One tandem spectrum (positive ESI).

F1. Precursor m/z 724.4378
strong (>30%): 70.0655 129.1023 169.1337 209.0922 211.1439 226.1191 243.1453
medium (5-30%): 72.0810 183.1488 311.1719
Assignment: Small ions: 72.0810 C4H10N+, 70.0655 C4H8N+. Formula: undetermined. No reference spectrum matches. tR 80 s.

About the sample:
Organism or sample type: Mus musculus
Instrument: Q Exactive
Study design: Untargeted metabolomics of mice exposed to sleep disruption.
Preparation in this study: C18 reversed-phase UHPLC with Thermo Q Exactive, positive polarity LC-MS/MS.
Sample: method: C18 reversed-phase UHPLC, positive mode, Q Exactive; treatment: sleep disruption (group not specified); strain: C57BL/6N
Dataset: ONR MouseStudy
Accession: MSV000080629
